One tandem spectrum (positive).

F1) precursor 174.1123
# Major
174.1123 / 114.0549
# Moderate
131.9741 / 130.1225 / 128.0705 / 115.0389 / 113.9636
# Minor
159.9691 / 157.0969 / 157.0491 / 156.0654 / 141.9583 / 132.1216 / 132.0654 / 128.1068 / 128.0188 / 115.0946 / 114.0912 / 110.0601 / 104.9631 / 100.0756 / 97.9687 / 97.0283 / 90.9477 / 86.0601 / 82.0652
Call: Ion C8H16NO3+, likely [M+H]+ of C8H15NO3; structure open. Retention time: 21 s.
Assigned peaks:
  82.0652: C5H8N+ loss of C3H8O3
  86.0601: C4H8NO+ loss of C4H8O2
  97.0283: C5H5O2+ loss of C3H11NO
  110.0601: C6H8NO+ loss of C2H8O2
  114.0549: C5H8NO2+ loss of C3H8O
  114.0912: C6H12NO+ loss of C2H4O2
  115.0389: C5H7O3+ loss of C3H9N
  128.0705: C6H10NO2+ loss of C2H6O
  128.1068: C7H14NO+ loss of CH2O2
  130.1225: C7H16NO+ loss of CO2
  132.0654: C5H10NO3+ loss of C3H6
  174.1123: C8H16NO3+ precursor

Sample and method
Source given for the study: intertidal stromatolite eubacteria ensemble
Acquired on: Q Exactive
Preparation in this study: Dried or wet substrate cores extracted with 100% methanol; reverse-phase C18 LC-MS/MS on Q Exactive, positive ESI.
Setting: Lower of pool
Material: stromatolite substrate core
Time: day 2
Method: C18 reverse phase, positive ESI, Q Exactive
Core depth: middle
Extract: methanol (100%)
Study: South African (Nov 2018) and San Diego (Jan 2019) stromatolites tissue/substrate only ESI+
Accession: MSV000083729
